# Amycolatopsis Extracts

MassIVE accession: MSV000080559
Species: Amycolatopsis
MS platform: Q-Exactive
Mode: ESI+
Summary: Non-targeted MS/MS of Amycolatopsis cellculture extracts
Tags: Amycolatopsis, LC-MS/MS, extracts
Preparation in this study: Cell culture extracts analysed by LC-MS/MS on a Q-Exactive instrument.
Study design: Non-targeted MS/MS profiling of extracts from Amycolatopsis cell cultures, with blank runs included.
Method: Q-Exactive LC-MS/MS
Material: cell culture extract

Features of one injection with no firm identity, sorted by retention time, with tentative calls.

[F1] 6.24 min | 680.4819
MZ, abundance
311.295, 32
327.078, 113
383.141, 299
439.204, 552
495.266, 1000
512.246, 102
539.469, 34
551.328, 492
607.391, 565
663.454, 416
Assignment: [M+NH4]+ of C42H63O4P, probably Tris(2,4-di-tert-butylphenyl)phosphate, CC(C)(C)c1ccc(OP(=O)(Oc2ccc(C(C)(C)C)cc2C(C)(C)C)Oc2ccc(C(C)(C)C)cc2C(C)(C)C)c(C(C)(C)C)c1.
Annotated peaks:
  327.078: C18H16O4P+
  383.141: C22H24O4P+
  439.204: C26H32O4P+
  495.266: C30H40O4P+ (loss of C12H27N)
  551.328: C34H48O4P+ (loss of C8H19N)
  607.391: C38H56O4P+ (loss of C4H11N)
  663.454: C42H64O4P+ (loss of NH3)
Ranked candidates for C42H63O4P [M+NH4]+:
  0.83 Tris(2,4-di-tert-butylphenyl)phosphate, CC(C)(C)c1ccc(OP(=O)(Oc2ccc(C(C)(C)C)cc2C(C)(C)C)Oc2ccc(C(C)(C)C)cc2C(C)(C)C)c(C(C)(C)C)c1
  0.17 other

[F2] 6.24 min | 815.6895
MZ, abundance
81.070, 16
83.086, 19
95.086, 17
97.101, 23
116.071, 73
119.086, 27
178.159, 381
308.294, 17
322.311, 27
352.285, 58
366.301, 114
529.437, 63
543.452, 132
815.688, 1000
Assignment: By mass alone: 119.086 C9H11+, 116.071 C5H10NO2+, 97.101 C7H13+. No confident formula. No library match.

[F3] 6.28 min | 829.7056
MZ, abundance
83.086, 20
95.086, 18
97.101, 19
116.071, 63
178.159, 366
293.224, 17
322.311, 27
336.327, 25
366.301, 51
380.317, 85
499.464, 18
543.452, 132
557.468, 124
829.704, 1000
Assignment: By mass alone: 116.071 C5H10NO2+, 97.101 C7H13+, 95.086 C7H11+, 83.086 C6H11+. No confident formula. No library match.

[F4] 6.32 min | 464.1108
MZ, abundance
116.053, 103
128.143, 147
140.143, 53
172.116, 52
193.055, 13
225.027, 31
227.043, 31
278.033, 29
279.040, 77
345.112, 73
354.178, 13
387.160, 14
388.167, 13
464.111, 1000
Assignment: By mass alone: 140.143 C9H18N+, 128.143 C8H18N+. No confident formula. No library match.

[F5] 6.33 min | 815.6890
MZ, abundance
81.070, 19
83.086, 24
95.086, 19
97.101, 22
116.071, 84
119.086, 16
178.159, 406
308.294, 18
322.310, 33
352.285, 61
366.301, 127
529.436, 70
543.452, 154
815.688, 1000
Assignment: By mass alone: 116.071 C5H10NO2+, 97.101 C7H13+, 83.086 C6H11+. No confident formula. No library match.

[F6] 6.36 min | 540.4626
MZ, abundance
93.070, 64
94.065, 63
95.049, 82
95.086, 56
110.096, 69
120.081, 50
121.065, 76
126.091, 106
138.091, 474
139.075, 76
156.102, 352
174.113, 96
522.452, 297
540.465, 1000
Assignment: Probably Cer 32:2;O4, C32H61NO5, as [M+H]+.
Annotated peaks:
  93.070: C7H9+
  94.065: C6H8N+
  95.049: C6H7O+
  95.086: C7H11+
  110.096: C7H12N+
  120.081: C8H10N+
  121.065: C8H9O+
  126.091: C7H12NO+
  138.091: C8H12NO+
  139.075: C8H11O2+
  156.102: C8H14NO2+
  174.113: C8H16NO3+
  522.452: C32H60NO4+ (loss of H2O)
  540.465: precursor

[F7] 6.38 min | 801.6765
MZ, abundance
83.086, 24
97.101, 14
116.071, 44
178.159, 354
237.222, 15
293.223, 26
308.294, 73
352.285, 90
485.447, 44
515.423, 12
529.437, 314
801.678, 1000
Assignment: By mass alone: 116.071 C5H10NO2+, 83.086 C6H11+. No confident formula. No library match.

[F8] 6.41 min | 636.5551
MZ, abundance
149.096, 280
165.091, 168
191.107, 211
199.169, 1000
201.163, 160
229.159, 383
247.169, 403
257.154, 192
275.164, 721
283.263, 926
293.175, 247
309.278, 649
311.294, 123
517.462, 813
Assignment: Best ion formula, uncertain: C39H74NO5+. A better scan would help confirm this.
Annotated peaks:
  149.096: C10H13O+
  165.091: C10H13O2+
  191.107: C12H15O2+
  199.169: C12H23O2+
  201.163: C15H21+
  229.159: C16H21O+
  247.169: C16H23O2+
  257.154: C17H21O2+
  275.164: C17H23O3+
  283.263: C18H35O2+
  293.175: C17H25O4+
  309.278: C20H37O2+
  311.294: C20H39O2+
  517.462: C34H61O3+ (loss of C5H13NO2)

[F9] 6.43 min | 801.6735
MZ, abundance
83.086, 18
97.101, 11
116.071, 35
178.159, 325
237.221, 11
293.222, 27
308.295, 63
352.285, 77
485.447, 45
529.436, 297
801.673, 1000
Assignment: By mass alone: 116.071 C5H10NO2+, 83.086 C6H11+. No confident formula. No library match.

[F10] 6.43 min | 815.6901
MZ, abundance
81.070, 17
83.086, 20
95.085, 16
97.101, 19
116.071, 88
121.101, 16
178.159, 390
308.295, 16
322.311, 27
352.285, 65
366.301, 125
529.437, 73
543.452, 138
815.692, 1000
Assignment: By mass alone: 116.071 C5H10NO2+, 83.086 C6H11+. No confident formula. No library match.

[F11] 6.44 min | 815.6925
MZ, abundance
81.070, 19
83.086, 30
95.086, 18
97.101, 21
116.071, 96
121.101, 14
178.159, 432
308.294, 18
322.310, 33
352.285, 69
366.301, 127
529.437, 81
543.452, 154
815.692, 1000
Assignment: By mass alone: 116.071 C5H10NO2+, 83.086 C6H11+. No confident formula. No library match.

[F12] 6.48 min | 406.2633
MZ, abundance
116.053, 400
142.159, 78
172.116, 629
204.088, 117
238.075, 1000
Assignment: By mass alone: 142.159 C9H20N+. No confident formula. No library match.

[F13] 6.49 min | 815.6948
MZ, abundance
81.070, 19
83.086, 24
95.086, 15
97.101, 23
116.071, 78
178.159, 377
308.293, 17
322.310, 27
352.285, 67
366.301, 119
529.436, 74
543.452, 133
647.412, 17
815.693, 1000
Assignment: By mass alone: 116.071 C5H10NO2+, 97.101 C7H13+, 83.086 C6H11+. No confident formula. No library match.

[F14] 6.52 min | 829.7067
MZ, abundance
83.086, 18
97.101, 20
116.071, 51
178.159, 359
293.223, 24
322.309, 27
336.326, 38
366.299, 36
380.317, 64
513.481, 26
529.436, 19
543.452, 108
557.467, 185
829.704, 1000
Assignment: By mass alone: 116.071 C5H10NO2+, 97.101 C7H13+, 83.086 C6H11+. No confident formula. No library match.

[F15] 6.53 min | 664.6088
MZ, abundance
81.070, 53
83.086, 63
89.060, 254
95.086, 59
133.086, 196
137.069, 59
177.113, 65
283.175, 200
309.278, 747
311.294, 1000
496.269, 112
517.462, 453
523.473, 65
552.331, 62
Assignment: By mass alone: 95.086 C7H11+, 89.060 C4H9O2+, 83.086 C6H11+, 81.070 C6H9+. No confident formula. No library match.

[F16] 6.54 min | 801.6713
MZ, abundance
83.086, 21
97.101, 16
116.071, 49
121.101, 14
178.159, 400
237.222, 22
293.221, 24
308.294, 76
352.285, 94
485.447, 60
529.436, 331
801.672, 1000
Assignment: By mass alone: 116.071 C5H10NO2+, 83.086 C6H11+. No confident formula. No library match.

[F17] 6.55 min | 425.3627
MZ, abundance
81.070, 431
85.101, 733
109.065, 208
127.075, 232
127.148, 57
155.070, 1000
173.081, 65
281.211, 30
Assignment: [M+H]+ of C26H48O4, probably DINCH, CC(C)CCCCCCOC(=O)C1CCCCC1C(=O)OCCCCCCC(C)C.
Annotated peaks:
  81.070: C6H9+
  85.101: C6H13+
  109.065: C7H9O+
  127.075: C7H11O2+
  127.148: C9H19+
  155.070: C8H11O3+
  173.081: C8H13O4+
Ranked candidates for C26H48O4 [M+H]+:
  0.82 DINCH, CC(C)CCCCCCOC(=O)C1CCCCC1C(=O)OCCCCCCC(C)C
  0.04 dinonyl cyclohexane-1,2-dicarboxylate, CCCCCCCCCOC(=O)C1CCCCC1C(=O)OCCCCCCCCC
  0.14 other

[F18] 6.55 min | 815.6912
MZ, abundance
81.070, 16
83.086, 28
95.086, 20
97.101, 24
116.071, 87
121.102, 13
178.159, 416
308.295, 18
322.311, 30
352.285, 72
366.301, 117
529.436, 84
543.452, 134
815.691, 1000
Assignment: By mass alone: 116.071 C5H10NO2+, 97.101 C7H13+, 83.086 C6H11+. No confident formula. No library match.

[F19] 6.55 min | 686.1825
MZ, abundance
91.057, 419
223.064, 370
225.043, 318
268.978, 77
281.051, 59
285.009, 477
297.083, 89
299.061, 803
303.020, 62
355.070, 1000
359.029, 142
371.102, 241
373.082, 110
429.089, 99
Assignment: Reads as siloxane background ion.

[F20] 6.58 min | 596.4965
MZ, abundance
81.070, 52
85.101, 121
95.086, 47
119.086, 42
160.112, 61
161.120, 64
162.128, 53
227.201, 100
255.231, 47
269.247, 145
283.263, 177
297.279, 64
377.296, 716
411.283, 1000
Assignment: By mass alone: 162.128 C11H16N+, 160.112 C11H14N+, 85.101 C6H13+, 81.070 C6H9+. No confident formula. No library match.

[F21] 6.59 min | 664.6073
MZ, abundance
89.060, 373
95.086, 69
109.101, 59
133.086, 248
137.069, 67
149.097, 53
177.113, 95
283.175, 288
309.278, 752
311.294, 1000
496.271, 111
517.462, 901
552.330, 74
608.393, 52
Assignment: By mass alone: 149.097 C10H13O+, 109.101 C8H13+, 95.086 C7H11+, 89.060 C4H9O2+. No confident formula. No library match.

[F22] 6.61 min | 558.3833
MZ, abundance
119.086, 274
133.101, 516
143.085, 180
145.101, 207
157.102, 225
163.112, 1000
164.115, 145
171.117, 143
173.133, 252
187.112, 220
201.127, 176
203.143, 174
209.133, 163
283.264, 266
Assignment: By mass alone: 173.133 C13H17+, 171.117 C13H15+, 163.112 C11H15O+, 157.102 C12H13+, 145.101 C11H13+, 143.085 C11H11+, 133.101 C10H13+, 119.086 C9H11+. No confident formula. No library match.

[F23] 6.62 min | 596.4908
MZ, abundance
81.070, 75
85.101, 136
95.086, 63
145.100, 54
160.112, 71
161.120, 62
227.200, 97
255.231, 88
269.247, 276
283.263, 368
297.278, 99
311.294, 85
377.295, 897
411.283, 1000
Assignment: The ion is C35H66NO6+. A better scan would help confirm this.

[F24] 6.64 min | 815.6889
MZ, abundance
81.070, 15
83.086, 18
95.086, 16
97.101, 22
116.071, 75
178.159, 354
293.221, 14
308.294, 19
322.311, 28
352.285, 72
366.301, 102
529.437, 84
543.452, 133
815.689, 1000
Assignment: By mass alone: 116.071 C5H10NO2+, 97.101 C7H13+, 83.086 C6H11+. No confident formula. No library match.

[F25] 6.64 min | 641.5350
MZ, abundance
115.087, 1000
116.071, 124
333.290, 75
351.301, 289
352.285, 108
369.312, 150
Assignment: By mass alone: 116.071 C5H10NO2+, 115.087 C5H11N2O+. No confident formula. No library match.

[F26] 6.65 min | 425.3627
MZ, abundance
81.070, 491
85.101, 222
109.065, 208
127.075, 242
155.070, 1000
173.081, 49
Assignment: [M+H]+ of C26H48O4, probably DINCH, CC(C)CCCCCCOC(=O)C1CCCCC1C(=O)OCCCCCCC(C)C.
Annotated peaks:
  81.070: C6H9+
  85.101: C6H13+
  109.065: C7H9O+
  127.075: C7H11O2+
  155.070: C8H11O3+
  173.081: C8H13O4+
Ranked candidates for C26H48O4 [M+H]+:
  0.82 DINCH, CC(C)CCCCCCOC(=O)C1CCCCC1C(=O)OCCCCCCC(C)C
  0.04 dinonyl cyclohexane-1,2-dicarboxylate, CCCCCCCCCOC(=O)C1CCCCC1C(=O)OCCCCCCCCC
  0.14 other

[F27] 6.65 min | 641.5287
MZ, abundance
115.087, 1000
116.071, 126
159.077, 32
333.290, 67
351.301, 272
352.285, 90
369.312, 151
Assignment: By mass alone: 116.071 C5H10NO2+, 115.087 C5H11N2O+. No confident formula. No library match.

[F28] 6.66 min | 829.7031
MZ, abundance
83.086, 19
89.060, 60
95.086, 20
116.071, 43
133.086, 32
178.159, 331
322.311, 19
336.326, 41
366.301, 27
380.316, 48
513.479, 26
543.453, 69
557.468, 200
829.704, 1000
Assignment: By mass alone: 116.071 C5H10NO2+, 95.086 C7H11+, 89.060 C4H9O2+, 83.086 C6H11+. No confident formula. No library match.

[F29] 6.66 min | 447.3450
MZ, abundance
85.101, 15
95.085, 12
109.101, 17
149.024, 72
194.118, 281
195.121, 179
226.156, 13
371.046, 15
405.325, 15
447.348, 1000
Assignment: By mass alone: 109.101 C8H13+, 85.101 C6H13+. No confident formula. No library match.
